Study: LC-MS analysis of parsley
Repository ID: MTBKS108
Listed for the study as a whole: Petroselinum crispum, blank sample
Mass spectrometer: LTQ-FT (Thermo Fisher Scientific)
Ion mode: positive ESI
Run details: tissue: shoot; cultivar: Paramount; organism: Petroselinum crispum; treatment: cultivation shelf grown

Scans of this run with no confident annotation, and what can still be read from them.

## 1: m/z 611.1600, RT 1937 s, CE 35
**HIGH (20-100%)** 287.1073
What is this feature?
Best ion formula, uncertain: C27H31O16+.
Assigned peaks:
287.1073 C20H15O2+
Structure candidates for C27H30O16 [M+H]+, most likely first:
RUTIN, CC1OC(OCC2OC(Oc3c(-c4ccc(O)c(O)c4)oc4cc(O)cc(O)c4c3=O)C(O)C(O)C2O)C(O)C(O)C1O (0.26)
not listed (0.74)

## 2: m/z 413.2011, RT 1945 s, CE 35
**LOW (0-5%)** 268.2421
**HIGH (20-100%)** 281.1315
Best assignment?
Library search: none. Formula candidates: C22H29N4O2S+, score 0.09. The spectrum may be mixed.

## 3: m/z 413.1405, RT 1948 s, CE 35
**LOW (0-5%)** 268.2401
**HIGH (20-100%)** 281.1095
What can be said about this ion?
[M+H]+ of C15H20N6O8; best candidate, uncertain: N6-Threonylcarbamoyladenosine, CC(O)C(NC(=O)Nc1ncnc2c1ncn2C1OC(CO)C(O)C1O)C(=O)O. A better scan would help confirm this.
Assigned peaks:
281.1095 C8H17N4O7+
Structure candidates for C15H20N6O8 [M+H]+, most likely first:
N6-Threonylcarbamoyladenosine, CC(O)C(NC(=O)Nc1ncnc2c1ncn2C1OC(CO)C(O)C1O)C(=O)O (0.61)
not listed (0.39)

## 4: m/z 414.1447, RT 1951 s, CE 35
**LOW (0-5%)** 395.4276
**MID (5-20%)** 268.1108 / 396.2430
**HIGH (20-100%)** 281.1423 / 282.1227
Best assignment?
Best ion formula, uncertain: C15H21N6O8+. What was isolated is the M+1 isotope of that ion.

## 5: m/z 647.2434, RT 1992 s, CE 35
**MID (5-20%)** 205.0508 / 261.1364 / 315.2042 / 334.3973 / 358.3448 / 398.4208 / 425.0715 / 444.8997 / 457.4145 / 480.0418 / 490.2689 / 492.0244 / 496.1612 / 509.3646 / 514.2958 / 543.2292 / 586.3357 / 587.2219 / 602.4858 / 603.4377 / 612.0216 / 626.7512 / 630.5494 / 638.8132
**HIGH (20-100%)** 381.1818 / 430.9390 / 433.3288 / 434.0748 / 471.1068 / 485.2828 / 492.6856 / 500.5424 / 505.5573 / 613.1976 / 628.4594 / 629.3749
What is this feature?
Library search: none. Formula candidates: C23H45N4O13P2+, score 0.25. The spectrum may be mixed.

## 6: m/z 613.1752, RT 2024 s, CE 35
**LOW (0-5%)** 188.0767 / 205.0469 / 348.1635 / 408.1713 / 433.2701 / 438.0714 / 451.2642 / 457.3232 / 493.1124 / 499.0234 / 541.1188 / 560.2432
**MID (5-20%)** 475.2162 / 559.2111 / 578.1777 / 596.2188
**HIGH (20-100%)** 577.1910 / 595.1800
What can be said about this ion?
Best ion formula, uncertain: C27H33O16+. This ion alone may not settle the call. Some main peaks are unassigned, so the spectrum may be mixed.

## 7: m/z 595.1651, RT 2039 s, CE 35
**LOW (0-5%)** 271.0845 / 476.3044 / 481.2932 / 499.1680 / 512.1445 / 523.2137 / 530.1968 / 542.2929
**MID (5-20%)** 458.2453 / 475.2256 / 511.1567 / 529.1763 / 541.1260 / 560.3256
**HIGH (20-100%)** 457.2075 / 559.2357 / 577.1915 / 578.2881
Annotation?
Best ion formula, uncertain: C27H31O15+. A better scan would help confirm this. Some main peaks are unassigned, so the spectrum may be mixed.

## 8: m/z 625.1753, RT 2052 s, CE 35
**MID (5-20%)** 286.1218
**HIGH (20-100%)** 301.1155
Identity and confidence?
Best ion formula, uncertain: C28H33O16+. A better scan would help confirm this.
